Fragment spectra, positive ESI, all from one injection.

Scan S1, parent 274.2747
274.275 (100, C16H36NO2+ (precursor)), 272.269 (4), 263.900 (3), 262.894 (3), 257.267 (5), 256.266 (28, C16H34NO+ (loss of H2O)), 255.251 (4), 254.245 (9), 234.961 (3), 230.248 (6, C14H32NO+ (loss of C2H4O)), 212.238 (4, C14H30N+ (loss of C2H6O2)), 199.107 (3), 188.966 (3), 171.008 (2), 170.104 (2), 165.002 (2), 164.120 (4), 159.079 (6), 153.094 (2), 150.139 (4), 149.068 (5), 137.101 (2), 131.089 (3), 116.048 (3), 111.081 (2, C7H11O+ (loss of C9H25NO)), 107.087 (3), 106.085 (9, C4H12NO2+ (loss of C12H24)), 102.091 (4, C5H12NO+ (loss of C11H24O))
-> Best ion formula, uncertain: C16H36NO2+. RT 2.0 min.
Chance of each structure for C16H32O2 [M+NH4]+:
  Palmitic acid, CCCCCCCCCCCCCCCC(=O)O, p=0.24
  other, p=0.76

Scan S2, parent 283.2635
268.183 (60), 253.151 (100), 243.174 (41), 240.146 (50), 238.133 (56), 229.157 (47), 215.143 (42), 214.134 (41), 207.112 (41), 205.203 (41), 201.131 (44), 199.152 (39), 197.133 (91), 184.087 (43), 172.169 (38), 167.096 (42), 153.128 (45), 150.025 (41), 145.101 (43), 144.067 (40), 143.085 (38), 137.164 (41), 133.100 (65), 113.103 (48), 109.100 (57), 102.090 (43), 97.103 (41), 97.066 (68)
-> Best ion formula, uncertain: C18H35O2+. Much of the strong signal is not assigned to this ion. RT 2.8 min.

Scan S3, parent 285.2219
285.221 (100, C20H29O+ (precursor)), 283.208 (7), 242.161 (3), 215.145 (3, C15H19O+ (loss of C5H10)), 201.129 (11, C14H17O+ (loss of C6H12)), 197.135 (5, C15H17+ (loss of C5H12O)), 184.125 (3), 183.113 (3), 177.126 (6, C12H17O+ (loss of C8H12)), 175.148 (3, C13H19+ (loss of C7H10O)), 175.112 (4, C12H15O+ (loss of C8H14)), 173.133 (5, C13H17+ (loss of C7H12O)), 173.096 (6, C12H13O+ (loss of C8H16)), 171.117 (3, C13H15+ (loss of C7H14O)), 170.110 (4), 163.113 (4, C11H15O+ (loss of C9H14)), 161.097 (3, C11H13O+ (loss of C9H16)), 159.116 (4, C12H15+ (loss of C8H14O)), 159.078 (5), 157.101 (6, C12H13+ (loss of C8H16O)), 146.107 (3), 135.116 (4, C10H15+ (loss of C10H14O)), 133.101 (6, C10H13+ (loss of C10H16O)), 121.102 (5, C9H13+ (loss of C11H16O)), 119.084 (5, C9H11+ (loss of C11H18O)), 109.100 (8, C8H13+ (loss of C12H16O)), 107.087 (5, C8H11+ (loss of C12H18O)), 105.070 (4, C8H9+ (loss of C12H20O))
-> Best ion formula, uncertain: C20H29O+. RT 2.8 min.

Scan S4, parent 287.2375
287.237 (100, C20H31O+ (precursor)), 285.221 (39), 269.227 (31, C20H29+ (loss of H2O)), 229.194 (12, C17H25+ (loss of C3H6O)), 227.179 (10, C17H23+ (loss of C3H8O)), 217.158 (8, C15H21O+ (loss of C5H10)), 213.163 (21, C16H21+ (loss of C4H10O)), 199.146 (12, C15H19+ (loss of C5H12O)), 187.149 (12, C14H19+ (loss of C6H12O)), 185.132 (14, C14H17+ (loss of C6H14O)), 177.164 (13, C13H21+ (loss of C7H10O)), 173.133 (18, C13H17+ (loss of C7H14O)), 171.116 (22, C13H15+ (loss of C7H16O)), 161.096 (10, C11H13O+ (loss of C9H18)), 159.116 (13, C12H15+ (loss of C8H16O)), 157.102 (15, C12H13+ (loss of C8H18O)), 149.133 (11, C11H17+ (loss of C9H14O)), 147.116 (13, C11H15+ (loss of C9H16O)), 145.103 (14, C11H13+ (loss of C9H18O)), 143.085 (21, C11H11+ (loss of C9H20O)), 135.117 (8, C10H15+ (loss of C10H16O)), 133.101 (25, C10H13+ (loss of C10H18O)), 133.063 (10, C9H9O+ (loss of C11H22)), 131.085 (19, C10H11+ (loss of C10H20O)), 123.119 (9), 121.102 (11, C9H13+ (loss of C11H18O)), 119.085 (15, C9H11+ (loss of C11H20O)), 109.101 (9, C8H13+ (loss of C12H18O))
-> Composition C20H31O+; not identified further. RT 2.9 min.

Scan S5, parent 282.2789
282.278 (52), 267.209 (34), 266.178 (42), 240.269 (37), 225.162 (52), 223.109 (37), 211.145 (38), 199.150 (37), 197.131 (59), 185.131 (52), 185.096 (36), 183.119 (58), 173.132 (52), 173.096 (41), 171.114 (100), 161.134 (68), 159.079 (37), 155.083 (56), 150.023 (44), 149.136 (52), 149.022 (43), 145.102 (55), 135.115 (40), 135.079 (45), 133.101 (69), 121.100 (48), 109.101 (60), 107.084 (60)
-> Best ion formula, uncertain: C18H36NO+. A better scan would help confirm this. Much of the strong signal is not assigned to this ion. RT 2.9 min.

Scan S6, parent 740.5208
740.523 (20, C41H75NO8P+ (precursor)), 737.528 (10), 697.483 (26, C39H70O8P+ (loss of C2H5N)), 603.534 (100), 600.508 (12, C35H71NO4P+ (loss of C6H4O4)), 599.570 (7), 599.503 (20, C39H67O4+ (loss of C2H8NO4P)), 598.492 (11, C35H69NO4P+ (loss of C6H6O4)), 578.535 (9, C40H68NO+ (loss of CH7O7P)), 577.520 (20, C37H69O4+ (loss of C4H6NO4P)), 525.856 (8), 525.355 (8, C26H54O8P+), 415.210 (9), 409.766 (7), 337.238 (7, C20H33O4+), 324.847 (7), 308.291 (11), 284.815 (12), 265.253 (12, C18H33O+), 247.247 (11), 195.172 (8), 195.002 (9), 164.010 (31, C4H7NO4P+), 135.122 (8), 127.149 (7, C9H19+), 120.967 (15, C2H2O4P+), 109.099 (12, C8H13+), 96.091 (8)
-> Best ion formula, uncertain: C41H75NO8P+. RT 3.1 min.

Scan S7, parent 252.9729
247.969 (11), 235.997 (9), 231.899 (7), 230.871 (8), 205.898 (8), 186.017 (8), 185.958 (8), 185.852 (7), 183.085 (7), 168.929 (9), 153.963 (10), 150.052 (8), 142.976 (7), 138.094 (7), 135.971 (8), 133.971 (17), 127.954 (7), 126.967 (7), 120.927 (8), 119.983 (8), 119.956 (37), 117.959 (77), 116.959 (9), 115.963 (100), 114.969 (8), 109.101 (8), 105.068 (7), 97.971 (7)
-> Likely inorganic or metal-containing ion. A better scan would help confirm this. RT 4.0 min.

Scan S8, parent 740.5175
698.482 (7, C36H70NNaO8P+ (loss of C3H6)), 697.474 (10, C37H71NaO8P+ (loss of C2H5N)), 695.874 (7), 671.241 (7), 603.534 (100, C37H72NaO4+ (loss of C2H4NO4P)), 601.506 (6), 600.503 (18), 599.500 (32, C37H68NaO4+ (loss of C2H8NO4P)), 579.516 (10), 578.522 (7), 577.516 (30), 458.414 (7), 441.242 (7), 339.289 (10), 335.115 (10), 329.187 (6), 308.289 (8, C18H39NNaO+), 265.252 (16), 198.868 (8), 165.008 (9), 164.007 (47, C2H8NNaO4P+), 163.142 (6), 145.999 (13), 135.118 (16, C10H15+), 121.104 (9), 120.966 (26), 107.089 (7), 91.054 (7, C7H7+)
-> Tentatively the lipid PE 34:1 (C39H76NO8P, [M+Na]+). RT 6.5 min.

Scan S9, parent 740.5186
740.515 (16, C39H76NNaO8P+ (precursor)), 697.479 (9, C37H71NaO8P+ (loss of C2H5N)), 617.494 (8), 604.533 (11), 603.532 (100, C37H72NaO4+ (loss of C2H4NO4P)), 601.503 (5), 600.506 (6), 599.497 (8, C37H68NaO4+ (loss of C2H8NO4P)), 579.543 (5), 578.519 (9), 577.517 (14), 520.027 (5), 437.195 (6), 352.262 (5), 339.285 (12), 327.229 (5), 308.293 (16), 265.253 (15), 247.242 (6), 241.248 (5), 221.224 (5), 167.176 (5), 164.008 (25, C2H8NNaO4P+), 149.136 (5), 145.996 (5, C2H6NNaO3P+), 123.119 (7, C9H15+), 120.965 (9), 95.085 (5, C7H11+)
-> Best ion formula, uncertain: C39H76NNaO8P+. RT 6.7 min.

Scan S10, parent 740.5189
740.523 (7, C41H75NO8P+ (precursor)), 698.483 (8, C38H69NO8P+ (loss of C3H6)), 697.483 (6, C39H70O8P+ (loss of C2H5N)), 604.545 (9), 603.532 (100), 602.399 (5), 599.499 (11), 578.518 (13, C36H68NO4+ (loss of C5H7O4P)), 577.515 (22), 564.364 (6, C28H55NO8P+ (loss of C13H20)), 417.232 (5), 414.269 (5), 381.256 (5), 349.273 (6, C22H37O3+), 339.288 (18, C21H39O3+), 308.295 (10, C20H38NO+), 299.100 (5), 265.253 (11, C18H33O+), 206.980 (5), 205.195 (7, C15H25+), 164.008 (23), 151.145 (7), 145.996 (5), 135.115 (12), 120.966 (14), 113.095 (8, C7H13O+), 109.102 (5, C8H13+), 107.084 (7, C8H11+)
-> Tentatively the lipid PE 36:4 (C41H74NO8P, [M+H]+). RT 6.8 min.

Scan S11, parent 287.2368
287.237 (100, C20H31O+ (precursor)), 285.221 (36), 269.225 (18, C20H29+ (loss of H2O)), 259.239 (8), 231.175 (9, C16H23O+ (loss of C4H8)), 215.180 (9, C16H23+ (loss of C4H8O)), 213.161 (13), 199.147 (11, C15H19+ (loss of C5H12O)), 189.124 (8), 185.131 (16, C14H17+ (loss of C6H14O)), 175.148 (8, C13H19+ (loss of C7H12O)), 173.132 (15, C13H17+ (loss of C7H14O)), 171.117 (11, C13H15+ (loss of C7H16O)), 161.132 (18, C12H17+ (loss of C8H14O)), 161.095 (14, C11H13O+ (loss of C9H18)), 157.102 (15, C12H13+ (loss of C8H18O)), 156.091 (9), 147.117 (32, C11H15+ (loss of C9H16O)), 145.101 (10, C11H13+ (loss of C9H18O)), 143.082 (13), 137.132 (8, C10H17+ (loss of C10H14O)), 135.116 (9, C10H15+ (loss of C10H16O)), 133.099 (25), 131.086 (9, C10H11+ (loss of C10H20O)), 119.085 (13, C9H11+ (loss of C11H20O)), 109.064 (8, C7H9O+ (loss of C13H22)), 107.085 (10, C8H11+ (loss of C12H20O)), 105.070 (11, C8H9+ (loss of C12H22O))
-> Composition C20H31O+; not identified further. RT 6.9 min.

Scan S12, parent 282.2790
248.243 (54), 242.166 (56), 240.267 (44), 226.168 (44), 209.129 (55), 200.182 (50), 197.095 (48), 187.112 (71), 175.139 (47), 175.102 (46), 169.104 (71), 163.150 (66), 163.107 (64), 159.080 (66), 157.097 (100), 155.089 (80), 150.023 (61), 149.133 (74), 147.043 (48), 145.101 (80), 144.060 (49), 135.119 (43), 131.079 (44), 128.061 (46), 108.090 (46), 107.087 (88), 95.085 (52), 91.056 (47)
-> Best ion formula, uncertain: C18H36NO+. A better scan would help confirm this. Much of the strong signal is not assigned to this ion. RT 6.9 min.

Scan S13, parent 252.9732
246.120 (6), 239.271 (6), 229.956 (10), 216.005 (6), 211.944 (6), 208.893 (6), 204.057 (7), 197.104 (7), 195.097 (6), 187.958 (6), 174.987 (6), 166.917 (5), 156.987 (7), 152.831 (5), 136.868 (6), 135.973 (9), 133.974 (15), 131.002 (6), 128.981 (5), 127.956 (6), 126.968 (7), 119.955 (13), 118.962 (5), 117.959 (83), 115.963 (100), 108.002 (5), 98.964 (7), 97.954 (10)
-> Likely inorganic or metal-containing ion. A better scan would help confirm this. RT 7.9 min.

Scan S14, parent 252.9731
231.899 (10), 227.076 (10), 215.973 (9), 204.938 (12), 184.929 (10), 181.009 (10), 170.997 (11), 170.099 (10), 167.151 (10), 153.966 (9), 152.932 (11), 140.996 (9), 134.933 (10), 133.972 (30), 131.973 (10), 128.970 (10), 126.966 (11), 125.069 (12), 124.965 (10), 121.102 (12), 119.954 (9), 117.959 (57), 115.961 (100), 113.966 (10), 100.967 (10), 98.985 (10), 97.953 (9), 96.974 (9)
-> Likely inorganic or metal-containing ion. A better scan would help confirm this. RT 8.1 min.

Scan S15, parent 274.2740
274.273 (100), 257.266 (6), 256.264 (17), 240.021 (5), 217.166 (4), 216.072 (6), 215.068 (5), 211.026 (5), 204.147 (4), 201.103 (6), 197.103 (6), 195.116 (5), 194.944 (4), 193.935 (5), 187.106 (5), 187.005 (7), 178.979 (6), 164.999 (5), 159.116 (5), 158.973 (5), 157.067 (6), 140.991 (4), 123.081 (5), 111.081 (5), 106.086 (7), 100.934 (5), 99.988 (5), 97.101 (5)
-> Best ion formula, uncertain: C16H36NO2+. RT 10.0 min.

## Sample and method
Acquired on: maXis
Sample: run type: blank
Title: Cave Bacteria Metabolic Profiling
Tags: Cave Bacteria
Accession: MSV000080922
